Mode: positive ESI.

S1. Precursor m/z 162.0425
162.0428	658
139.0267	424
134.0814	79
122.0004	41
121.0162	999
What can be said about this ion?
Probably not a sample metabolite as such: calcium adduct ion, CaC2H10N4O2+. Retention 358 s.

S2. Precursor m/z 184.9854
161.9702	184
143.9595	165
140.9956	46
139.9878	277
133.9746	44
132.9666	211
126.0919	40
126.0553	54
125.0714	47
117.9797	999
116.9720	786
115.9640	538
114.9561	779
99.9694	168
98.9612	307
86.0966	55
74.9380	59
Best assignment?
Reads as inorganic or metal-containing ion. Retention 352 s.

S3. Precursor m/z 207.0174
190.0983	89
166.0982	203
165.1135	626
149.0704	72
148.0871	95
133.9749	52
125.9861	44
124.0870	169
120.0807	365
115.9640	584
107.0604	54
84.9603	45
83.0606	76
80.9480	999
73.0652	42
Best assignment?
Fragments with one fitting formula: 83.0606 C4H7N2+. Retention 343 s.

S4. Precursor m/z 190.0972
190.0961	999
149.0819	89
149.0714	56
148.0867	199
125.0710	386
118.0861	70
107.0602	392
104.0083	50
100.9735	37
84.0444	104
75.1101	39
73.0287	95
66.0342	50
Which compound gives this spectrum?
Ion C10H12N3O+, likely [M+H]+ of C10H11N3O; structure open. Retention 361 s.
Annotated peaks: 190.0961 precursor; 149.0714 C8H9N2O+ loss of C2H3N; 148.0867 C8H10N3+ loss of C2H2O; 125.0710 C6H9N2O+ loss of C4H3N; 107.0602 C6H7N2+ loss of C4H5NO; 84.0444 C4H6NO+ loss of C6H6N2; 66.0342 C4H4N+ loss of C6H8N2O
Structure candidates for C10H11N3O [M+H]+, most likely first: Cc1cc(C)n2c(=O)cc(C)nc2n1 (in silico): 0.12; not listed: 0.88

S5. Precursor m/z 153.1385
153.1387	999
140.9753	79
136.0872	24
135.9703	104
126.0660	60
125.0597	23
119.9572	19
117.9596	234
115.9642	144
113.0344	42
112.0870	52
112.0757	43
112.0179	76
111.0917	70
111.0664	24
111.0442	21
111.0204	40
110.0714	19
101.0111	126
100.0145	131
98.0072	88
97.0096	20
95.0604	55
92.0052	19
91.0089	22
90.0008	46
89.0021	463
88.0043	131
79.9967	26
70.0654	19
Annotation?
Best ion formula, uncertain: C9H17N2+. This scan alone may not settle the call. Much of the strong signal is not assigned to this ion. Retention 342 s.

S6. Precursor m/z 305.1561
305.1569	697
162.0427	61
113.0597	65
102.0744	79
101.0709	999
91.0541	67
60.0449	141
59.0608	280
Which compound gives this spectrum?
The ion is C12H26NaO7+. This ion alone may not settle the call. Much of the strong signal is not assigned to this ion. Retention 359 s.

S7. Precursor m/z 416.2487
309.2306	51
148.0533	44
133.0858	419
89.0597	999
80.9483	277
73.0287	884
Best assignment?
Ion C17H38NO10+, likely [M+NH4]+ of C17H34O10; structure open. Retention 354 s.
Annotated peaks: 133.0858 C6H13O3+; 89.0597 C4H9O2+; 73.0287 C3H5O2+
Structure candidates for C17H34O10 [M+NH4]+, most likely first: O=COCCOCCOCCOCCOCCOCCOCCOCCO (in silico): 0.21; not listed: 0.79

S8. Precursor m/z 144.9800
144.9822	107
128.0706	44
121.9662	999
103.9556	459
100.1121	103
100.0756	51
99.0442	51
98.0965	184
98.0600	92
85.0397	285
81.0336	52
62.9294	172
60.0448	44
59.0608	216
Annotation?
Reads as inorganic or metal-containing ion. This scan alone may not settle the call. Retention 344 s.

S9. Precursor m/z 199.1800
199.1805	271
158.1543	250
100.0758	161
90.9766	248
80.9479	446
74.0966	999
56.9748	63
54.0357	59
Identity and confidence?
Ion C11H23N2O+, likely [M+H]+ of C11H22N2O; structure open. Retention 355 s.
Annotated peaks: 199.1805 precursor; 158.1543 C9H20NO+ loss of C2H3N; 100.0758 C5H10NO+ loss of C6H13N; 74.0966 C4H12N+ loss of C7H11NO
Structure candidates for C11H22N2O [M+H]+, most likely first: 3-cyclohexyl-1,1-diethylurea, CCN(CC)C(=O)NC1CCCCC1: 0.34; not listed: 0.66

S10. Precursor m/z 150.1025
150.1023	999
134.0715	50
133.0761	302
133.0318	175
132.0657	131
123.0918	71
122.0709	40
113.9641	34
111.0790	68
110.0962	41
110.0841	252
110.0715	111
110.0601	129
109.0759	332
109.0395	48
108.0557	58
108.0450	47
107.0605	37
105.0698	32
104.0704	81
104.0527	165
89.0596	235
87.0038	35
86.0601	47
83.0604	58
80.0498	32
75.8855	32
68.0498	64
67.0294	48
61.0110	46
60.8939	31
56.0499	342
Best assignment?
Best ion formula, uncertain: C8H12N3+. Retention 358 s.
Annotated peaks: 150.1023 precursor; 134.0715 C7H8N3+ loss of CH4; 133.0761 C8H9N2+ loss of NH3; 123.0918 C7H11N2+ loss of HCN; 122.0709 C6H8N3+ loss of C2H4; 110.0962 C7H12N+ loss of CN2; 110.0715 C5H8N3+ loss of C3H4; 109.0759 C6H9N2+ loss of C2H3N; 108.0557 C5H6N3+ loss of C3H6; 107.0605 C6H7N2+ loss of C2H5N; 83.0604 C4H7N2+ loss of C4H5N; 80.0498 C5H6N+ loss of C3H6N2; 68.0498 C4H6N+ loss of C4H6N2; 67.0294 C3H3N2+ loss of C5H9N; 56.0499 C3H6N+ loss of C5H6N2

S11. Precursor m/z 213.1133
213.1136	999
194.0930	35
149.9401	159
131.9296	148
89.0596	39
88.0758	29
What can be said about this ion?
Reads as inorganic or metal-containing ion. This scan alone may not settle the call. Retention 351 s.

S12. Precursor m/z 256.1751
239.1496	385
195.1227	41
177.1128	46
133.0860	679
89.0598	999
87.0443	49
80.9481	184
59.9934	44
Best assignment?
[M+NH4]+ of C10H22O6, probably pentaethylene glycol, OCCOCCOCCOCCOCCO. Retention 356 s.
Annotated peaks: 239.1496 C10H23O6+ loss of NH3; 195.1227 C8H19O5+ (*OCCOCCOCCOCCO); 177.1128 C8H17O4+ (*CCOCCOCCOCCO); 133.0860 C6H13O3+ (*CCOCCOCCO); 89.0598 C4H9O2+ (*CCOCCO); 87.0443 C4H7O2+ loss of C6H19NO4
Structure candidates for C10H22O6 [M+NH4]+, most likely first: pentaethylene glycol, OCCOCCOCCOCCOCCO: 0.90; not listed: 0.10

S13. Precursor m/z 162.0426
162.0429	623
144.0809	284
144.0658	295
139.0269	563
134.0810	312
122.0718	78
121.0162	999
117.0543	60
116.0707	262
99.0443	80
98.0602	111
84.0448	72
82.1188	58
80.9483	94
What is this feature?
Fragments with one fitting formula: 99.0443 C5H7O2+, 98.0602 C5H8NO+, 84.0448 C4H6NO+. Retention 342 s.

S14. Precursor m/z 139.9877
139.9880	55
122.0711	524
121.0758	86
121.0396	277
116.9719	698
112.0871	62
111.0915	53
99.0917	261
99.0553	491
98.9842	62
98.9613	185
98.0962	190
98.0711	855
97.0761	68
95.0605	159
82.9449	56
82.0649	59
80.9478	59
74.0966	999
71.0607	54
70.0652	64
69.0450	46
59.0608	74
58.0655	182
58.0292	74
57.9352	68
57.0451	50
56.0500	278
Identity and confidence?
Unknown. Retention 359 s.

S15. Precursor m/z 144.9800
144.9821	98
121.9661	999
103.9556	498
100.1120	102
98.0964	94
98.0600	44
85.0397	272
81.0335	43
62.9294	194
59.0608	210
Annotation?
Reads as inorganic or metal-containing ion. This scan alone may not settle the call. Retention 355 s.

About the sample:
Source given for the study: environmental samples
Acquired on: Q Exactive
Preparation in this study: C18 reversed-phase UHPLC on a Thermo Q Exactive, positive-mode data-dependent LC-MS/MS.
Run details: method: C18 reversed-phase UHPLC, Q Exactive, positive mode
Title: EMP 500 Metabolomics
Repository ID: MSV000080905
